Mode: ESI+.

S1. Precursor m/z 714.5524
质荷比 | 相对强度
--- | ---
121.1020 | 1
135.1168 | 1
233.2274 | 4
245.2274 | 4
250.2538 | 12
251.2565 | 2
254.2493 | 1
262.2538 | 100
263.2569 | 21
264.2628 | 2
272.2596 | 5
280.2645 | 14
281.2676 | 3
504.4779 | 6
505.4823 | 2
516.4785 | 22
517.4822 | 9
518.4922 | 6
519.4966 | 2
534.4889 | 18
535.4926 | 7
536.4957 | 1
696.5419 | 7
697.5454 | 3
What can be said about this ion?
Tentatively the lipid HexCer 34:2;O3 (C40H75NO9, [M+H]+). (p = 0.53). It comes off at 9.9 min.
Peaks:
- 696.5419: C40H74NO8+
- 534.4889: C34H64NO3+
- 516.4785: C34H62NO2+
- 504.4779: C33H62NO2+
- 280.2645: C18H34NO+
- 272.2596: C16H34NO2+
- 262.2538: C18H32N+
- 250.2538: C17H32N+

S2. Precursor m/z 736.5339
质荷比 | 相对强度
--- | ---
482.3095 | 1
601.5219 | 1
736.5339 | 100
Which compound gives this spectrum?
Tentative composition C40H75NNaO9+. A better scan would help confirm this. (p = 0.79). It comes off at 9.9 min.
Peaks:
- 736.5339: C40H75NNaO9+ (precursor)
- 601.5219: C39H69O4+
- 482.3095: C24H45NNaO7+

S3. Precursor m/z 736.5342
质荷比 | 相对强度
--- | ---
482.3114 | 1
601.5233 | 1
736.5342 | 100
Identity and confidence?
Tentative composition C40H75NNaO9+. A better scan would help confirm this. (p = 0.79). It comes off at 9.9 min.
Peaks:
- 736.5342: C40H75NNaO9+ (precursor)
- 601.5233: C39H69O4+

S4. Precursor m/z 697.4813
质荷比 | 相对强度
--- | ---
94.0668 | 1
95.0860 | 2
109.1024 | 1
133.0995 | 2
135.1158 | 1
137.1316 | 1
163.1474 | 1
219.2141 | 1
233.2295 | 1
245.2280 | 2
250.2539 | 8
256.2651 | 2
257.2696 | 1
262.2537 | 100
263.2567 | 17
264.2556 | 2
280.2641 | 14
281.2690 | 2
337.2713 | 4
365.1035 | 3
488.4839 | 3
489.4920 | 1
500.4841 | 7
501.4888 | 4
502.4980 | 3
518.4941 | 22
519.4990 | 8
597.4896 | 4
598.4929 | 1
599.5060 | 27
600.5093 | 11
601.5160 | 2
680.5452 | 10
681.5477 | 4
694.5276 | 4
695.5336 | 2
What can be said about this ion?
Composition C39H70O8P+; not identified further. A better scan would help confirm this. Some main peaks are unassigned, so the spectrum may be mixed. It comes off at 10.1 min.

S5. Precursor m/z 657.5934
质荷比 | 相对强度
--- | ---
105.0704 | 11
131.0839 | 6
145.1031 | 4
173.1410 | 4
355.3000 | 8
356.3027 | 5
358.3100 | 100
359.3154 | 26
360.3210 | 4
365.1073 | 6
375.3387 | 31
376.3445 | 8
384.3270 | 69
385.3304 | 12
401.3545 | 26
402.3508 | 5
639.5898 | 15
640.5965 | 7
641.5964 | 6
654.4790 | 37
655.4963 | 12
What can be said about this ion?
Tentative composition C42H77N2O3+. (p = 0.61). It comes off at 10.5 min.
Peaks:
- 401.3545: C26H45N2O+
- 384.3270: C26H42NO+
- 375.3387: C24H43N2O+
- 358.3100: C24H40NO+
- 355.3000: C25H39O+
- 105.0704: C8H9+

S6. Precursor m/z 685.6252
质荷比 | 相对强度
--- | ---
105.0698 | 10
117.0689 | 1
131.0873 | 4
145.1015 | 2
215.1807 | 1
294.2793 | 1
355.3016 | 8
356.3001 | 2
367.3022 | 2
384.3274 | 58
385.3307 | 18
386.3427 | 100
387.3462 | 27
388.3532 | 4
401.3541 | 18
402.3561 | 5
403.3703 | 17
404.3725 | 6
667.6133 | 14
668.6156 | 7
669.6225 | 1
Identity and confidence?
Tentative composition C44H81N2O3+. (p = 0.59). It comes off at 11.1 min.
Structure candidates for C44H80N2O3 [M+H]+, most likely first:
- CCCCCCCCCCCCCCCCCC(=O)NCc1cccc(CNC(=O)CCCCCCCCCCC(O)CCCCCC)c1 26%
- not listed 74%
Peaks:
- 667.6133: C44H79N2O2+
- 403.3703: C26H47N2O+
- 401.3541: C26H45N2O+
- 386.3427: C26H44NO+
- 384.3274: C26H42NO+
- 355.3016: C25H39O+
- 105.0698: C8H9+

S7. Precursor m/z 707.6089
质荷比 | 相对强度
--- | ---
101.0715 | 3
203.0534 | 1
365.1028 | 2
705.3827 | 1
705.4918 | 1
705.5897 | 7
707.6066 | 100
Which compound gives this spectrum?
Tentative composition C44H84ClN2S+. A better scan would help confirm this. It comes off at 11.1 min.

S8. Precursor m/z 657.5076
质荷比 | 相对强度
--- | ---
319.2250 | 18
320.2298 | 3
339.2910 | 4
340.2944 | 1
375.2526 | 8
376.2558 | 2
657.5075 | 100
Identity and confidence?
Tentative composition C39H70NaO6+. It comes off at 11.2 min.
Peaks:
- 657.5075: C39H70NaO6+ (precursor)
- 339.2910: C21H39O3+
- 319.2250: C18H32NaO3+

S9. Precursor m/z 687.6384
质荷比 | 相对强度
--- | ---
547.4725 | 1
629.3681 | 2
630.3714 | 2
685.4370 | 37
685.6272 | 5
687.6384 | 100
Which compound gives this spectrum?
Composition C42H84N2NaO3+; not identified further. This ion alone may not settle the call. It comes off at 11.3 min.

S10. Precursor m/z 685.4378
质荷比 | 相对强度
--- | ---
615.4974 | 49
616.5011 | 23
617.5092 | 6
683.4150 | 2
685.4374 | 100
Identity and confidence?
Tentative composition C42H63NaO4P+. This ion alone may not settle the call. It comes off at 12.0 min.

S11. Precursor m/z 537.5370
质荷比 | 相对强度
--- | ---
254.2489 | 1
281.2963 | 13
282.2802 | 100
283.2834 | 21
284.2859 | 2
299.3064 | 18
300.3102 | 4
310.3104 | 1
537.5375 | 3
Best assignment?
[M+H]+ of C34H68N2O2; a weak lead is N-[2-(hexadecanoylamino)ethyl]hexadecanamide, CCCCCCCCCCCCCCCC(=O)NCCNC(=O)CCCCCCCCCCCCCCC or something close to it. Likely class: Fatty Acyls. (p = 0.68). It comes off at 12.0 min.
Structure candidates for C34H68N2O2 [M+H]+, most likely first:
- N-[2-(hexadecanoylamino)ethyl]hexadecanamide, CCCCCCCCCCCCCCCC(=O)NCCNC(=O)CCCCCCCCCCCCCCC 68%
- not listed 32%
Peaks:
- 537.5375: C34H69N2O2+ (precursor)
- 299.3064: C18H39N2O+
- 282.2802: C18H36NO+
- 281.2963: C18H37N2+

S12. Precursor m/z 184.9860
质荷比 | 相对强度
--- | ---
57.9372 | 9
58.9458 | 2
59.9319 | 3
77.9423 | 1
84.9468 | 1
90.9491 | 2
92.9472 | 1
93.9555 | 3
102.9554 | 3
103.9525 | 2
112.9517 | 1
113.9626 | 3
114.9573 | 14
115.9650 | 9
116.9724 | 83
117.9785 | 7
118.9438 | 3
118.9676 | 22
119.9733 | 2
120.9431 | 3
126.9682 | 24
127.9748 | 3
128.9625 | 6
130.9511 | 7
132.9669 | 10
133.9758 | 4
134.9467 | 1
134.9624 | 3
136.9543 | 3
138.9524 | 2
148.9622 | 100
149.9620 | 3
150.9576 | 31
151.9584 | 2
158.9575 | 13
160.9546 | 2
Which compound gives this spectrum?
Likely inorganic or metal-containing ion. (p = 0.80). It comes off at 13.2 min.

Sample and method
Source given for the study: food fermentation metagenome
Acquired on: maXis
Preparation in this study: Standard ethanol extraction; C18 reversed-phase UHPLC; Bruker maXis Impact QTOF, positive mode data-dependent MS/MS.
Sample: extract: ethanol; method: C18 UHPLC, positive mode, maXis Impact; material: chocolate almond-pressed juice; beverage type: plant
Dataset: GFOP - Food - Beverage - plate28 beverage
